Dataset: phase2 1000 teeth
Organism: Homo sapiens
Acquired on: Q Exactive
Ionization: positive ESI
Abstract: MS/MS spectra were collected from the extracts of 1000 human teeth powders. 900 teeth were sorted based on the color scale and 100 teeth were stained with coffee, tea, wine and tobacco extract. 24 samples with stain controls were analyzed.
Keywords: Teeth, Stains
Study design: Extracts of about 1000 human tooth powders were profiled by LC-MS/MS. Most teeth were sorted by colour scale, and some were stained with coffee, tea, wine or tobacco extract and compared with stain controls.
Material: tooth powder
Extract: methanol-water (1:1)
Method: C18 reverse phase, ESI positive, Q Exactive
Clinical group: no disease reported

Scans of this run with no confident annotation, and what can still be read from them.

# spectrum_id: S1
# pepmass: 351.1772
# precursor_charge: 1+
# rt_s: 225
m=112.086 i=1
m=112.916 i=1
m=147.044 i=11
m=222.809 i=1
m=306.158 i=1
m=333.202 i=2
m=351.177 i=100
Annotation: Likely formula C17H28O6 ([M+Na]+, ion C17H28NaO6+). Another ion of the same compound would help confirm this. Confidence 0.80.
Peaks:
- 351.177 C17H28NaO6+ precursor
- 147.044 C9H7O2+

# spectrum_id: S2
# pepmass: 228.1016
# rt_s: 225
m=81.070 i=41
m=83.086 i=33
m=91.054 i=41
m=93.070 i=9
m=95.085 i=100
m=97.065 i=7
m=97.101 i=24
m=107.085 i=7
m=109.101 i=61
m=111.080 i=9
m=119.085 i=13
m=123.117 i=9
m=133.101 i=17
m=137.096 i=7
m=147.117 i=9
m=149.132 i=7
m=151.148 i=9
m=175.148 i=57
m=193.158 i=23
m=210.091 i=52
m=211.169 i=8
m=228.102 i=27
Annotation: Likely formula C14H13NO2 ([M+H]+, ion C14H14NO2+).

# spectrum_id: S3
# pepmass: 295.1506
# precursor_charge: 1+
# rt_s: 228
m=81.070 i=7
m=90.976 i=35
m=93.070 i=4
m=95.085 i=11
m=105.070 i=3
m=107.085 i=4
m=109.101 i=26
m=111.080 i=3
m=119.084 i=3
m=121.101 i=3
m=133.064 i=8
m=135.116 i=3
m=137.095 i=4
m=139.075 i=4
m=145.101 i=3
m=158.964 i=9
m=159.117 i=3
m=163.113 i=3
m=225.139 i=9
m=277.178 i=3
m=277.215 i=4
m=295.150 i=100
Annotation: Composition C14H24NaO5+; not identified further. Another ion of the same compound would help confirm this. Confidence 0.98.
Peaks:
- 295.150 C14H24NaO5+ precursor
- 159.117 C12H15+ (C2H9NaO5 lost)
- 145.101 C11H13+ (C3H11NaO5 lost)
- 139.075 C8H11O2+ (C6H13NaO3 lost)
- 137.095 C9H13O+ (C5H11NaO4 lost)
- 135.116 C10H15+ (C4H9NaO5 lost)
- 133.064 C9H9O+ (C5H15NaO4 lost)
- 121.101 C9H13+ (C5H11NaO5 lost)
- 119.084 C9H11+ (C5H13NaO5 lost)
- 111.080 C7H11O+ (C7H13NaO4 lost)
- 109.101 C8H13+ (C6H11NaO5 lost)
- 107.085 C8H11+ (C6H13NaO5 lost)
- 105.070 C8H9+ (C6H15NaO5 lost)
- 95.085 C7H11+
- 93.070 C7H9+
- 81.070 C6H9+

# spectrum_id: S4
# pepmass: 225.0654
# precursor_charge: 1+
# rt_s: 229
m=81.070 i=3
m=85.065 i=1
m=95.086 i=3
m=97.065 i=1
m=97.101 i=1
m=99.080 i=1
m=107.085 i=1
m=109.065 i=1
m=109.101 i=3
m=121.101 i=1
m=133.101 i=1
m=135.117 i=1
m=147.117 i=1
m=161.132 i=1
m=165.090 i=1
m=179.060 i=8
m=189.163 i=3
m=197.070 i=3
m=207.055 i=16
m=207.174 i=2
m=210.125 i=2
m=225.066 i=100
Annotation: Tentatively phenazine-1-carboxylic acid, O=C(O)c1cccc2nc3ccccc3nc12 (C13H8N2O2, [M+H]+). Confidence 0.58.
Peaks:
- 225.066 C13H9N2O2+ precursor
- 207.055 C13H7N2O+ (H2O lost)
- 197.070 C12H9N2O+ (CO lost)
- 179.060 C12H7N2+ (CH2O2 lost)
Ranked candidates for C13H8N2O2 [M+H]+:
- phenazine-1-carboxylic acid, O=C(O)c1cccc2nc3ccccc3nc12 (58%)
- not listed (42%)

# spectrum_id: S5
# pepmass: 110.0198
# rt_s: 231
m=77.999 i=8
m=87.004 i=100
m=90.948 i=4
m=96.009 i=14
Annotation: Reads as magnesium adduct ion (MgC2H4N3O+). Confidence 0.92.

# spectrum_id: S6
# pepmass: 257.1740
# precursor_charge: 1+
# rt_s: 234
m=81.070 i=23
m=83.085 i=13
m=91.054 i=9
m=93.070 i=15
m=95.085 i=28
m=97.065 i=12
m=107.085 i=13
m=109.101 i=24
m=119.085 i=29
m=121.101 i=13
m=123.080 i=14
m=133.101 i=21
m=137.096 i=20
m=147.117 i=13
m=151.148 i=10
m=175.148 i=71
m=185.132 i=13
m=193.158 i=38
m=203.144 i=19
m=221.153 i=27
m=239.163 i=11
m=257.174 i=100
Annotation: A weak lead: FA 14:2;O2, C14H24O4, [M+H]+. Confidence 0.66.
Peaks:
- 257.174 C14H25O4+ precursor
- 239.163 C14H23O3+ (H2O lost)
- 221.153 C14H21O2+ (2 H2O lost)
- 203.144 C14H19O+ (3 H2O lost)
- 193.158 C13H21O+ (CH2O2 + H2O lost)
- 185.132 C14H17+ (H8O4 lost)
- 175.148 C13H19+ (CH6O4 lost)
- 151.148 C11H19+ (C3H6O4 lost)
- 147.117 C11H15+ (C3H10O4 lost)
- 137.096 C9H13O+ (C5H12O3 lost)
- 133.101 C10H13+ (C4H12O4 lost)
- 123.080 C8H11O+ (C6H14O3 lost)
- 121.101 C9H13+ (C5H12O4 lost)
- 119.085 C9H11+ (C5H14O4 lost)
- 109.101 C8H13+ (C6H12O4 lost)
- 107.085 C8H11+ (C6H14O4 lost)
- 97.065 C6H9O+ (C8H16O3 lost)
- 95.085 C7H11+ (C7H14O4 lost)
- 93.070 C7H9+ (C7H16O4 lost)
- 91.054 C7H7+ (C7H18O4 lost)
- 83.085 C6H11+ (C8H14O4 lost)
- 81.070 C6H9+ (C8H16O4 lost)

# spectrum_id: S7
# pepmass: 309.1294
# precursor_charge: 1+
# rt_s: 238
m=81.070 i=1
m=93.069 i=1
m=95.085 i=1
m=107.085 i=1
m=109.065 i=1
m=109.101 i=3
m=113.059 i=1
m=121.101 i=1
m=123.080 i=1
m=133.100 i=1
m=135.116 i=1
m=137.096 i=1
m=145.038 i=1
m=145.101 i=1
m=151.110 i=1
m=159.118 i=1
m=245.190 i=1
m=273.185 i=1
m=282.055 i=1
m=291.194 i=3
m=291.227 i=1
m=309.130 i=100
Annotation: Tentative composition C14H22NaO6+. Another ion of the same compound would help confirm this. Confidence 0.74.
Peaks:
- 309.130 C14H22NaO6+ precursor
- 145.101 C11H13+ (C3H9NaO6 lost)
- 137.096 C9H13O+ (C5H9NaO5 lost)
- 135.116 C10H15+ (C4H7NaO6 lost)
- 133.100 C10H13+ (C4H9NaO6 lost)
- 123.080 C8H11O+ (C6H11NaO5 lost)
- 121.101 C9H13+ (C5H9NaO6 lost)
- 113.059 C6H9O2+ (C8H13NaO4 lost)
- 109.101 C8H13+
- 109.065 C7H9O+
- 107.085 C8H11+
- 95.085 C7H11+
- 93.069 C7H9+
- 81.070 C6H9+

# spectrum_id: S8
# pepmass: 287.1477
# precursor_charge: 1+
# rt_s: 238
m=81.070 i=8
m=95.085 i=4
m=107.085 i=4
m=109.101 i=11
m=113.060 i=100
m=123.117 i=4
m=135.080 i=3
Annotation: Tentatively C=C(C)C(=O)OCCOCCOCCOC(=O)C(=C)C (C14H22O6, [M+H]+). Confidence 0.66.
Peaks:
- 113.060 C6H9O2+ (C8H14O4 lost)
- 109.101 C8H13+ (C6H10O6 lost)
- 95.085 C7H11+ (C7H12O6 lost)
- 81.070 C6H9+
Ranked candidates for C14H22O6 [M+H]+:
- C=C(C)C(=O)OCCOCCOCCOC(=O)C(=C)C (66%)
- not listed (34%)

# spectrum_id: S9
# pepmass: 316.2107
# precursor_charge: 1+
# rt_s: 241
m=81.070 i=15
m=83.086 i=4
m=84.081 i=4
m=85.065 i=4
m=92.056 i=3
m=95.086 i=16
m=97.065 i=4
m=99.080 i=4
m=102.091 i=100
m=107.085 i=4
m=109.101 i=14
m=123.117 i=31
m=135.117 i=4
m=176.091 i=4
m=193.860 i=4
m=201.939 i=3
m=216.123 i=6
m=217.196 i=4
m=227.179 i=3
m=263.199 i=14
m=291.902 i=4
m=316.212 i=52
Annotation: Tentative formulas, best first: C16H30NO5+ 0.54. Top candidate: [M+H]+ of C16H29NO5. Assuming C16H30NO5+: assigned ions: 216.123 C10H18NO4+, 176.091 C7H14NO4+, 123.117 C9H15+, 109.101 C8H13+, 107.085 C8H11+, 102.091 C5H12NO+, 95.086 C7H11+, 85.065 C5H9O+, 84.081 C5H10N+, 81.070 C6H9+.

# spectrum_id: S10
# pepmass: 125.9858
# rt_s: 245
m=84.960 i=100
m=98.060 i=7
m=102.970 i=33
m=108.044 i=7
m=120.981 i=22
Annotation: Reads as calcium adduct ion (CaC3H4NO2+). Confidence 0.65.

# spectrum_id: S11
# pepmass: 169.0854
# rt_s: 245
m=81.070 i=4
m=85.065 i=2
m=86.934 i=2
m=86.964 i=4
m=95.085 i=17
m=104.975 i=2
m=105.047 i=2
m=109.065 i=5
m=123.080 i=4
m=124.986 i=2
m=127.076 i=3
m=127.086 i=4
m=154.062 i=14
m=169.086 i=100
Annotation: Likely formula C9H12O3 ([M+H]+, ion C9H13O3+). Confidence 0.87.
Peaks:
- 169.086 C9H13O3+ precursor
- 154.062 C8H10O3+•
- 127.076 C7H11O2+ (C2H2O lost)
- 123.080 C8H11O+ (CH2O2 lost)
- 109.065 C7H9O+ (C2H4O2 lost)
- 95.085 C7H11+ (C2H2O3 lost)
- 85.065 C5H9O+ (C4H4O2 lost)
- 81.070 C6H9+ (C3H4O3 lost)
Ranked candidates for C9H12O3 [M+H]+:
- methylhexahydrophthalic anhydride, CC12CCCCC1C(=O)OC2=O (13%)
- 1-methyl-3-oxabicyclo[3.3.1]nonane-2,4-dione, CC12CCCC(C1)C(=O)OC2=O (6%)
- 2,2-dimethyl-4,8-dioxatricyclo[4.2.1.03,7]nonan-5-one, CC1(C)C2CC3C(=O)OC1C3O2 (4%)
- not listed (77%)

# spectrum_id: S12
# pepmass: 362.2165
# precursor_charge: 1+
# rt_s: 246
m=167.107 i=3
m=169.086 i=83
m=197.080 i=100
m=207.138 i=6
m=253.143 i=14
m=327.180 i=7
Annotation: Likely formula C17H28O7 ([M+NH4]+, ion C17H32NO7+). Confidence 0.83.
Peaks:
- 327.180 C17H27O6+ (H2O + NH3 lost)
- 253.143 C14H21O4+ (C3H11NO3 lost)
- 197.080 C10H13O4+ (C7H19NO3 lost)
- 169.086 C9H13O3+ (C8H19NO4 lost)

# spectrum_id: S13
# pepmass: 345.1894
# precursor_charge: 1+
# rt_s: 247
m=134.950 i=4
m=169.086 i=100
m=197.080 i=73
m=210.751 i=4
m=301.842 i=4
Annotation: Tentative formulas, best first: C17H29O7+ 0.50.

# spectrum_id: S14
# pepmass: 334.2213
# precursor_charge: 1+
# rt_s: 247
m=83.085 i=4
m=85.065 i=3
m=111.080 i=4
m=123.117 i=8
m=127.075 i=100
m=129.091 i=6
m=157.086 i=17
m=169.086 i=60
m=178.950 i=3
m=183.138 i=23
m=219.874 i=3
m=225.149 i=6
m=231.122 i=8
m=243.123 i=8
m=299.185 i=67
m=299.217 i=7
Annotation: Tentative composition C16H32NO6+. A better scan would help confirm this. Confidence 0.73.
Peaks:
- 299.185 C16H27O5+ (H2O + NH3 lost)
- 231.122 C11H19O5+ (C5H13NO lost)
- 225.149 C13H21O3+ (C3H11NO3 lost)
- 183.138 C11H19O2+ (C5H13NO4 lost)
- 169.086 C9H13O3+ (C7H19NO3 lost)
- 157.086 C8H13O3+ (C8H19NO3 lost)
- 129.091 C7H13O2+
- 127.075 C7H11O2+
- 123.117 C9H15+

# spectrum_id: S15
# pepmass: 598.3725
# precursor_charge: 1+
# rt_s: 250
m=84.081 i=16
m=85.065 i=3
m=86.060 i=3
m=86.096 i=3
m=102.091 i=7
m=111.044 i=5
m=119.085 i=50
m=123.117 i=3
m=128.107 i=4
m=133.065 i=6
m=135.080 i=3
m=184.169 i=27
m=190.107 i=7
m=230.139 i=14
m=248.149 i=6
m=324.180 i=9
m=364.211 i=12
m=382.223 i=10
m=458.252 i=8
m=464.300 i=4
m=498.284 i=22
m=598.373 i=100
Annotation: Tentative formulas, best first: C35H52NO7+ 0.76. Assuming C35H52NO7+: fragments: 498.284 C29H40NO6+, 464.300 C26H42NO6+, 458.252 C26H36NO6+, 382.223 C20H32NO6+, 364.211 C20H30NO5+, 324.180 C17H26NO5+, 248.149 C11H22NO5+, 230.139 C11H20NO4+, 190.107 C8H16NO4+, 184.169 C11H22NO+, 135.080 C9H11O+, 133.065 C9H9O+, 123.117 C9H15+, 119.085 C9H11+, 111.044 C6H7O2+, 85.065 C5H9O+.

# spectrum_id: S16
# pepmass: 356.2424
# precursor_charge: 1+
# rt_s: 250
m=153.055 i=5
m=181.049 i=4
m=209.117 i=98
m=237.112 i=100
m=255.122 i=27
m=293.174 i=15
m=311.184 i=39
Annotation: Likely formula C19H30O5 ([M+NH4]+, ion C19H34NO5+). Confidence 0.87.
Peaks:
- 311.184 C17H27O5+ (C2H7N lost)
- 293.174 C17H25O4+ (C2H9NO lost)
- 255.122 C13H19O5+ (C6H15N lost)
- 209.117 C12H17O3+ (C7H17NO2 lost)
- 153.055 C8H9O3+

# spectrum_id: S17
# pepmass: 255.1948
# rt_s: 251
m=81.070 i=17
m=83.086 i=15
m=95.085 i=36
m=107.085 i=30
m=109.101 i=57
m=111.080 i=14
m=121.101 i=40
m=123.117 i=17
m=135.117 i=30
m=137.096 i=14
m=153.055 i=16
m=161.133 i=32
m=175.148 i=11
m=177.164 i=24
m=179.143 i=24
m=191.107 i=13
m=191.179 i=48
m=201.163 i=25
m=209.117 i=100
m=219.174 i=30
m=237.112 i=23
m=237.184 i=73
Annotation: Composition C15H27O3+; not identified further. Confidence 1.00.
Peaks:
- 237.184 C15H25O2+ (H2O lost)
- 219.174 C15H23O+ (2 H2O lost)
- 201.163 C15H21+ (3 H2O lost)
- 191.179 C14H23+ (CH2O2 + H2O lost)
- 179.143 C12H19O+ (C3H8O2 lost)
- 177.164 C13H21+ (C2H6O3 lost)
- 175.148 C13H19+ (C2H8O3 lost)
- 161.133 C12H17+ (C3H10O3 lost)
- 137.096 C9H13O+ (C6H14O2 lost)
- 135.117 C10H15+ (C5H12O3 lost)
- 123.117 C9H15+ (C6H12O3 lost)
- 121.101 C9H13+ (C6H14O3 lost)
- 111.080 C7H11O+ (C8H16O2 lost)
- 109.101 C8H13+ (C7H14O3 lost)
- 107.085 C8H11+ (C7H16O3 lost)
- 95.085 C7H11+ (C8H16O3 lost)
- 83.086 C6H11+ (C9H16O3 lost)
- 81.070 C6H9+ (C9H18O3 lost)

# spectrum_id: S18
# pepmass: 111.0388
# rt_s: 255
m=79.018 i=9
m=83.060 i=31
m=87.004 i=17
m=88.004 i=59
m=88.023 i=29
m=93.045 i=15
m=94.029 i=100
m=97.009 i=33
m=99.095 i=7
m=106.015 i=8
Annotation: Unknown.

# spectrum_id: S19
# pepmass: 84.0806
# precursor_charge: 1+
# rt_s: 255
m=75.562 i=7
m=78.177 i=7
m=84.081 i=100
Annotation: Composition C5H10N+; not identified further. A better scan would help confirm this.

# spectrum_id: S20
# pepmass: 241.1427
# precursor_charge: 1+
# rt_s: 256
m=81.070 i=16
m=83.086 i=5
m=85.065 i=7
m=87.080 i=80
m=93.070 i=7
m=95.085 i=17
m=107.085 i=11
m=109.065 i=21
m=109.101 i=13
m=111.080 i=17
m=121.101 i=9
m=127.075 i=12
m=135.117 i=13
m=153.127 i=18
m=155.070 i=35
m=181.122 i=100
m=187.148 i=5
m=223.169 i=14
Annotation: Tentative composition C13H21O4+. Confidence 0.83.
Peaks:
- 181.122 C11H17O2+ (C2H4O2 lost)
- 155.070 C8H11O3+ (C5H10O lost)
- 153.127 C10H17O+ (C3H4O3 lost)
- 135.117 C10H15+ (C3H6O4 lost)
- 127.075 C7H11O2+ (C6H10O2 lost)
- 121.101 C9H13+ (C4H8O4 lost)
- 111.080 C7H11O+ (C6H10O3 lost)
- 109.101 C8H13+ (C5H8O4 lost)
- 109.065 C7H9O+ (C6H12O3 lost)
- 107.085 C8H11+ (C5H10O4 lost)
- 95.085 C7H11+ (C6H10O4 lost)
- 93.070 C7H9+ (C6H12O4 lost)
- 87.080 C5H11O+ (C8H10O3 lost)
- 85.065 C5H9O+ (C8H12O3 lost)
- 83.086 C6H11+ (C7H10O4 lost)
- 81.070 C6H9+ (C7H12O4 lost)
Ranked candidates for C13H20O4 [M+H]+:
- 3,3-dimethyl-1,5-dioxacyclotridec-9-ene-6,13-dione, CC1(C)COC(=O)CCC=CCCC(=O)OC1 (10%)
- 5,5-dimethyl-3,7-dioxabicyclo[7.2.2]tridecane-2,8-dione, CC1(C)COC(=O)C2CCC(CC2)C(=O)OC1 (4%)
- not listed (86%)

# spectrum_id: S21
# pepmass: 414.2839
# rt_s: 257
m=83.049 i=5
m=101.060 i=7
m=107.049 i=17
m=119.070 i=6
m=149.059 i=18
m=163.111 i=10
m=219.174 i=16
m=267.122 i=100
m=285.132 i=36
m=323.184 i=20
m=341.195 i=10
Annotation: Composition C22H40NO6+; not identified further. Some main peaks are unassigned, so the spectrum may be mixed.

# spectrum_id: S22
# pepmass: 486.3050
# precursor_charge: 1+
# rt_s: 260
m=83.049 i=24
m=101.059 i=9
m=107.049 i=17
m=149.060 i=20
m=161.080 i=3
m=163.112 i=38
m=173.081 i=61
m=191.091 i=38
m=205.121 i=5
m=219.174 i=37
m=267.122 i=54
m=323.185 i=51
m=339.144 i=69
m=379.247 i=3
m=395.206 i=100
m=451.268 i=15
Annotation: Likely formula C25H40O8 ([M+NH4]+, ion C25H44NO8+). Confidence 0.78.
Peaks:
- 451.268 C25H39O7+ (H2O + NH3 lost)
- 323.185 C18H27O5+ (C7H17NO3 lost)
- 267.122 C14H19O5+
- 219.174 C15H23O+
- 191.091 C8H15O5+
- 173.081 C8H13O4+
- 163.112 C11H15O+
- 149.060 C9H9O2+
- 107.049 C7H7O+
- 101.059 C5H9O2+
- 83.049 C5H7O+
